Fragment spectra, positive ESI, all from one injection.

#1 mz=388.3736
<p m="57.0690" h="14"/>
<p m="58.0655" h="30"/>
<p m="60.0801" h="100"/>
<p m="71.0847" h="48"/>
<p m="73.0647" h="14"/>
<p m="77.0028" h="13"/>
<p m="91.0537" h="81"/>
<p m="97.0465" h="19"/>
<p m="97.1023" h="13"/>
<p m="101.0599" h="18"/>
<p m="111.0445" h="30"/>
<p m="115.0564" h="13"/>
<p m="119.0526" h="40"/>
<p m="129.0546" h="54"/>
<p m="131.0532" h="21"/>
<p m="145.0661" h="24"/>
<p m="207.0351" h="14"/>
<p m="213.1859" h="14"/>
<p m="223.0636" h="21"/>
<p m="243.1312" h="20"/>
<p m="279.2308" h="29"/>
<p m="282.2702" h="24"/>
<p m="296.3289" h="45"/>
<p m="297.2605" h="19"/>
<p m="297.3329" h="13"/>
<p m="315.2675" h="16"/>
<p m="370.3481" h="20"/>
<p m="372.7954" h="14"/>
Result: Fragments with one fitting formula: 97.1023 C7H13+, 71.0847 C5H11+, 60.0801 C3H10N+, 58.0655 C3H8N+, 57.0690 C4H9+. Elutes at 16.7 min.

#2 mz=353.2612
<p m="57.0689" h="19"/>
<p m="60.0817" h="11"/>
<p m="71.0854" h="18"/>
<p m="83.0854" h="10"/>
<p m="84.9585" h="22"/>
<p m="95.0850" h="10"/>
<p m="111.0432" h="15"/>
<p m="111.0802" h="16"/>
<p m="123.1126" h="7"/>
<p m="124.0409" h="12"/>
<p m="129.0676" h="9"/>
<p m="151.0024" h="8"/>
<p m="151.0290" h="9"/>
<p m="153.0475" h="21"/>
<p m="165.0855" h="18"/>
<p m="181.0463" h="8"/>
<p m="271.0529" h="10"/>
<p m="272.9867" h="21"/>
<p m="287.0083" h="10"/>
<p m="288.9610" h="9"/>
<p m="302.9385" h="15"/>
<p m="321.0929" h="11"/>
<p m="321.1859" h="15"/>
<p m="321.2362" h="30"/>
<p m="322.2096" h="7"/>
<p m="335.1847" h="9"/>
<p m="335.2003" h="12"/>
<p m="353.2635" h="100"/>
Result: Losses from the precursor: CH4O to 321.2362. Fragments with one fitting formula: 83.0854 C6H11+, 71.0854 C5H11+, 60.0817 C3H10N+, 57.0689 C4H9+. Elutes at 16.7 min.

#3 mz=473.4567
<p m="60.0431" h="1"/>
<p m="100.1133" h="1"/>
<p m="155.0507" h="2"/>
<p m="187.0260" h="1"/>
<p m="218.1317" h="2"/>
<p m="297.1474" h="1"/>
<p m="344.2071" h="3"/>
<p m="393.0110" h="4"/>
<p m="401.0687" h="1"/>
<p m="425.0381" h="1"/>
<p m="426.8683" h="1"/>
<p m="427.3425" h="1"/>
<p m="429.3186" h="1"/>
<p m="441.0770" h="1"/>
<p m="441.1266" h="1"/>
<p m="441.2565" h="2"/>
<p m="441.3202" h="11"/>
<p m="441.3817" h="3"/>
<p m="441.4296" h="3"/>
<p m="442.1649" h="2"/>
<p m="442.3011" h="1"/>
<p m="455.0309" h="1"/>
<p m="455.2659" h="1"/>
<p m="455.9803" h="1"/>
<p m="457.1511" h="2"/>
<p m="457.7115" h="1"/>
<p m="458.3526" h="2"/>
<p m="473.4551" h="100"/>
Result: Losses from the precursor: CH4O to 441.4296. Fragments with one fitting formula: 100.1133 C6H14N+. Elutes at 16.7 min.

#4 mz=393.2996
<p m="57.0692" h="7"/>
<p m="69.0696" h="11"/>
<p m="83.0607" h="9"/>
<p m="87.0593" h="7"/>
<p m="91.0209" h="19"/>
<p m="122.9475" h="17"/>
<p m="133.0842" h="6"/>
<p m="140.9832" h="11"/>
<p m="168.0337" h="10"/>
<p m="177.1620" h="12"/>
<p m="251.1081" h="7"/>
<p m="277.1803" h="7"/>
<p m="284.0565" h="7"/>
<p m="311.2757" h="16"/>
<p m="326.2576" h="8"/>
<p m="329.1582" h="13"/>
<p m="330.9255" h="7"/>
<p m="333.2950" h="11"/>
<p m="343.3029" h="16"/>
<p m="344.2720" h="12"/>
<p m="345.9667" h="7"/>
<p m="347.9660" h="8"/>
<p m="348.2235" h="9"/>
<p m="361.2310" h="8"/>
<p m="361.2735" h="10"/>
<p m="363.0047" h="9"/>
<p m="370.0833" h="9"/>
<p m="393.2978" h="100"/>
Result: Ion formula probably C22H42NaO4+. This ion alone may not settle the call. Elutes at 16.8 min.

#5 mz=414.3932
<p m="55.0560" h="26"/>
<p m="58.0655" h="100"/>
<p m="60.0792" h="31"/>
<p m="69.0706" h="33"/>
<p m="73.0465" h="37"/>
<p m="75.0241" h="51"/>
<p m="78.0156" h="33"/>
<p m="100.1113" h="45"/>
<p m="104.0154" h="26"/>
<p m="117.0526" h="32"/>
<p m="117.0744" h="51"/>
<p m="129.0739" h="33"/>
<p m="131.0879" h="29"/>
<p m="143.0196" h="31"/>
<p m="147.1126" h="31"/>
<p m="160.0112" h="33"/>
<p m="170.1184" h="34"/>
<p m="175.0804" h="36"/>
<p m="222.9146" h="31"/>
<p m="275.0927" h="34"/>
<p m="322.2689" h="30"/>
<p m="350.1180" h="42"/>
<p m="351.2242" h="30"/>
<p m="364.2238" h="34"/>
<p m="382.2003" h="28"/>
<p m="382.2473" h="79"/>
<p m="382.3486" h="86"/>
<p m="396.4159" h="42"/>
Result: Fragments with one fitting formula: 147.1126 C6H15N2O2+, 100.1113 C6H14N+, 69.0706 C5H9+, 58.0655 C3H8N+. Elutes at 16.8 min.

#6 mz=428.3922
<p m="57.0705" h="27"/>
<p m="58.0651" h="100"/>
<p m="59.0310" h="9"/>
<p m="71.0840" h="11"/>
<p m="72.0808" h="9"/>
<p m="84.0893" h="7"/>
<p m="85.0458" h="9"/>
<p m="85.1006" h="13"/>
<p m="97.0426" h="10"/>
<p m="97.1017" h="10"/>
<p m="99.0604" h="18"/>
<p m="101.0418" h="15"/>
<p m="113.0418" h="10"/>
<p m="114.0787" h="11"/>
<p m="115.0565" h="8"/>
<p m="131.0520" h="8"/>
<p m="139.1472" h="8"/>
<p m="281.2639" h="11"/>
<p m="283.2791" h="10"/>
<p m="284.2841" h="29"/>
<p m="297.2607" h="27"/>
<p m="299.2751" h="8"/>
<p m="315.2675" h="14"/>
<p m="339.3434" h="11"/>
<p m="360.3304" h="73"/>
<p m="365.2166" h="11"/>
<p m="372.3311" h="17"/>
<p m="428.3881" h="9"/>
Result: Losses from the precursor: C5H8 to 360.3304. Fragments with one fitting formula: 139.1472 C10H19+, 97.1017 C7H13+, 85.1006 C6H13+, 72.0808 C4H10N+, 58.0651 C3H8N+, 57.0705 C4H9+. Elutes at 16.8 min.

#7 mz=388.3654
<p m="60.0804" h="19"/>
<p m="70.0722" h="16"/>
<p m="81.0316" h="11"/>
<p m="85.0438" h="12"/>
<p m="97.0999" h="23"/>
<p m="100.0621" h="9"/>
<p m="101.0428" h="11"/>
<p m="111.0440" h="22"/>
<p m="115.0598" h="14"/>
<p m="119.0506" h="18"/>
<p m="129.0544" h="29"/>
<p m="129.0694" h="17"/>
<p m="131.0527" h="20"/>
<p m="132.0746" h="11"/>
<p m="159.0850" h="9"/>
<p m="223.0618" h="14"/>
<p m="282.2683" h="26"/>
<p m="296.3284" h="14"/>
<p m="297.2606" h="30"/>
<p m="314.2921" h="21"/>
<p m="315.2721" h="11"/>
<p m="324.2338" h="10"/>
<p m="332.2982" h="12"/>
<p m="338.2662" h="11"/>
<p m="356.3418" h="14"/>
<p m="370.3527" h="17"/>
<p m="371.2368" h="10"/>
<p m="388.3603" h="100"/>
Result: Losses from the precursor: H2O to 370.3527. Fragments with one fitting formula: 60.0804 C3H10N+. Elutes at 16.8 min.

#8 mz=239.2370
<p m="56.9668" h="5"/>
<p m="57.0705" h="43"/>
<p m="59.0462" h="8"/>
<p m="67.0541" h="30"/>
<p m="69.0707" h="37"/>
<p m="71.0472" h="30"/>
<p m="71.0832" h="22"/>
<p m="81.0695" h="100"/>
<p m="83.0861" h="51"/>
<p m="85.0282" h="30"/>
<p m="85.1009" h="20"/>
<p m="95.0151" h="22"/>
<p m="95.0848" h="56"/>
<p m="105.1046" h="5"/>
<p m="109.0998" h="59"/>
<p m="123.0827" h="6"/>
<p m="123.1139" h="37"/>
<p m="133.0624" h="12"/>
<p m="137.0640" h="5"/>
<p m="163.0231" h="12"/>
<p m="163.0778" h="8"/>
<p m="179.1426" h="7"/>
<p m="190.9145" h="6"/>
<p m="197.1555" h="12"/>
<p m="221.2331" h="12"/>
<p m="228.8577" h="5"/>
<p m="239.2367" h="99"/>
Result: Fragments with one fitting formula: 85.1009 C6H13+, 83.0861 C6H11+, 69.0707 C5H9+, 67.0541 C5H7+, 57.0705 C4H9+. Elutes at 16.8 min.

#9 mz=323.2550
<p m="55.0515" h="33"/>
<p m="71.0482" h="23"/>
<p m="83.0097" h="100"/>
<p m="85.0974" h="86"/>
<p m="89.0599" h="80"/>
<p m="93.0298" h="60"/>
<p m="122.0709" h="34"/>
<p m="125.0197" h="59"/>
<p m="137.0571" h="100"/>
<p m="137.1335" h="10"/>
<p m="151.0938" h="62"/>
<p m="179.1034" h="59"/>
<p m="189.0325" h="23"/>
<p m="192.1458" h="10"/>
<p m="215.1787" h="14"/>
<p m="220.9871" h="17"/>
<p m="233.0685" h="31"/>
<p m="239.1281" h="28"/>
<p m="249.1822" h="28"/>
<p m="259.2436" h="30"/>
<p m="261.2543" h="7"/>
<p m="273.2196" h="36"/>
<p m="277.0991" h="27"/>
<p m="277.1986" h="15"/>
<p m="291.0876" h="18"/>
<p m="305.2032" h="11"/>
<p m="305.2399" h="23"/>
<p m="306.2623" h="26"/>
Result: Fragments with one fitting formula: 137.1335 C10H17+, 89.0599 C4H9O2+. Often a marker: 89.0599 (polyethylene glycol unit); isomers are possible. Elutes at 16.8 min.

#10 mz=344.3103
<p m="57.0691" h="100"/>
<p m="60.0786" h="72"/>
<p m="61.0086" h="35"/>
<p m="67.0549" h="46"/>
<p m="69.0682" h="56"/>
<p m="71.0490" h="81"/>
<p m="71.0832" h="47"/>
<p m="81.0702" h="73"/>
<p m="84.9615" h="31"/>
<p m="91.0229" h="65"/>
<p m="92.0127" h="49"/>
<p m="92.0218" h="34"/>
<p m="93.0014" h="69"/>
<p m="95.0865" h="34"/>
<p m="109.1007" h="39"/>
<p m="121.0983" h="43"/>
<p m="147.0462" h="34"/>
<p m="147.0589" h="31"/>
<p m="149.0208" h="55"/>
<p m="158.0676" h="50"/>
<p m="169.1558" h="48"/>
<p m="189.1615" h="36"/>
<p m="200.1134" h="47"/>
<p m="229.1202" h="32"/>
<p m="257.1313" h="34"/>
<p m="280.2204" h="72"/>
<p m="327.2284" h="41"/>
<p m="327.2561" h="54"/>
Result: Fragments with one fitting formula: 95.0865 C7H11+, 81.0702 C6H9+, 67.0549 C5H7+, 57.0691 C4H9+. Elutes at 16.8 min.

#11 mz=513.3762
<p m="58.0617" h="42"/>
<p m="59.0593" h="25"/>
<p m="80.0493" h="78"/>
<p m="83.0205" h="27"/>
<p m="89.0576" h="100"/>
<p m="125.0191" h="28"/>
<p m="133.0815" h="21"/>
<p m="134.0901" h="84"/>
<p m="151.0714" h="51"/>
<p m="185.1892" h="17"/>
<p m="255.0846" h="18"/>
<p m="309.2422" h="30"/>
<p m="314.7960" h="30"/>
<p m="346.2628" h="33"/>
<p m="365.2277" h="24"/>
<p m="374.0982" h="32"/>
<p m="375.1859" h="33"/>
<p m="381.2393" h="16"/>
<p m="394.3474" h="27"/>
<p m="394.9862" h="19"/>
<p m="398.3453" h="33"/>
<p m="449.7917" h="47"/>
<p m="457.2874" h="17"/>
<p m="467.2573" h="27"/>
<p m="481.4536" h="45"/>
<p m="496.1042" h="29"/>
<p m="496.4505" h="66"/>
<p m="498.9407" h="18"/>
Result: Fragments with one fitting formula: 80.0493 C5H6N+, 59.0593 C2H7N2+. Elutes at 16.8 min.

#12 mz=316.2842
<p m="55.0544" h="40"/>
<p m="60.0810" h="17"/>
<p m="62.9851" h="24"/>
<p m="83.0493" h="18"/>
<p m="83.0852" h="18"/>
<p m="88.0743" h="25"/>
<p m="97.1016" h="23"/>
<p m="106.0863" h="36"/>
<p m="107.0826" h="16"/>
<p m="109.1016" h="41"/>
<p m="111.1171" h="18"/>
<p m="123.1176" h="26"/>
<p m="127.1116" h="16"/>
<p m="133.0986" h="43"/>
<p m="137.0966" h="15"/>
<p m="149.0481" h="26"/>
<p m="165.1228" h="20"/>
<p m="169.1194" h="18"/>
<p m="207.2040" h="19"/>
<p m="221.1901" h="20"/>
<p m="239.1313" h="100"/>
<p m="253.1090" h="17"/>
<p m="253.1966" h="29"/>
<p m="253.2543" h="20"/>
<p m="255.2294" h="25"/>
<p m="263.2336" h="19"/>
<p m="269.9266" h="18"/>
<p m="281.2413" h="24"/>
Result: Fragments with one fitting formula: 111.1171 C8H15+, 109.1016 C8H13+, 106.0863 C4H12NO2+, 97.1016 C7H13+, 83.0852 C6H11+, 60.0810 C3H10N+, 55.0544 C4H7+. Elutes at 16.8 min.

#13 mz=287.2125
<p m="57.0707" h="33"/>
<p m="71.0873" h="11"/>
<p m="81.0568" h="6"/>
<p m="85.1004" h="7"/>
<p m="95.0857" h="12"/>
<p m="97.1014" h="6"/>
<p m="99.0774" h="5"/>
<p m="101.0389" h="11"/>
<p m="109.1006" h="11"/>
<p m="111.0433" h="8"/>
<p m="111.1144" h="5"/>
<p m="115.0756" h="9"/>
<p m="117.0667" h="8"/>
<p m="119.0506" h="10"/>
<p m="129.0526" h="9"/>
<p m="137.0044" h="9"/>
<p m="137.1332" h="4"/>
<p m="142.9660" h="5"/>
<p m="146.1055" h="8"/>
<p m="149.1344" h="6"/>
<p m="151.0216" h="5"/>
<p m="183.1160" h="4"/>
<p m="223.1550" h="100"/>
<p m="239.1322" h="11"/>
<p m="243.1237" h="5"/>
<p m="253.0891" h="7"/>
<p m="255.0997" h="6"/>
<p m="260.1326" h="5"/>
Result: Fragments with one fitting formula: 101.0389 C8H5+, 97.1014 C7H13+, 95.0857 C7H11+, 85.1004 C6H13+, 57.0707 C4H9+. Elutes at 16.8 min.

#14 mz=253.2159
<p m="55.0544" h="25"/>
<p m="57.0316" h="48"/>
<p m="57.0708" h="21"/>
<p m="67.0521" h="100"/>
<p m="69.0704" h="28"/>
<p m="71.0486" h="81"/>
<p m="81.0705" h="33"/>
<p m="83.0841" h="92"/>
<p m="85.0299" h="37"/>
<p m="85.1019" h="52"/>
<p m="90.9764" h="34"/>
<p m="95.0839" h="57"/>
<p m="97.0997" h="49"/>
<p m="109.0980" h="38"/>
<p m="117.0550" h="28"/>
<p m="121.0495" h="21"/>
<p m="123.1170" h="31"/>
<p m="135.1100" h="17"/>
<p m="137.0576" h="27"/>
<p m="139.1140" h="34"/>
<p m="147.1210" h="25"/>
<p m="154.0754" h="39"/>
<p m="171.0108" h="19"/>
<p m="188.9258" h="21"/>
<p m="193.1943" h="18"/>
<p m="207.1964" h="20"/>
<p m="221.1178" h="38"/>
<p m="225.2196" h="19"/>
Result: Losses from the precursor: CO to 225.2196, C2H4O2 to 193.1943. Fragments with one fitting formula: 123.1170 C9H15+, 85.1019 C6H13+, 81.0705 C6H9+, 69.0704 C5H9+, 57.0708 C4H9+, 55.0544 C4H7+. Elutes at 16.8 min.

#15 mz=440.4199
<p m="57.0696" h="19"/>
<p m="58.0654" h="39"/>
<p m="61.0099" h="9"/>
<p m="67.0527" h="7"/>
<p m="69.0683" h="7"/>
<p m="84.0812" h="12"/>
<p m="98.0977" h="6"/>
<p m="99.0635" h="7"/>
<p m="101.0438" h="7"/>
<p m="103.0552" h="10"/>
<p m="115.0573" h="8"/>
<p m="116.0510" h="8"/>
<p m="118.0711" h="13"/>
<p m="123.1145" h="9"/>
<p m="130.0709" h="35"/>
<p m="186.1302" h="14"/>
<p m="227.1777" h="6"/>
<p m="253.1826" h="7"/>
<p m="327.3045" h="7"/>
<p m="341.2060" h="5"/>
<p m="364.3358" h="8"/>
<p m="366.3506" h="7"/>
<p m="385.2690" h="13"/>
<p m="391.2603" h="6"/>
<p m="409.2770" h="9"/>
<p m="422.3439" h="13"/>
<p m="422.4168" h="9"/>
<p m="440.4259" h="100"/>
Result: Fragments with one fitting formula: 103.0552 C8H7+, 98.0977 C6H12N+, 84.0812 C5H10N+, 58.0654 C3H8N+, 57.0696 C4H9+. Often a marker: 84.0812 (lysine or pipecolate immonium); isomers are possible. Elutes at 16.8 min.

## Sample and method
Acquired on: 6545 Q-TOF LC/MS
Run details: run type: blank
Project: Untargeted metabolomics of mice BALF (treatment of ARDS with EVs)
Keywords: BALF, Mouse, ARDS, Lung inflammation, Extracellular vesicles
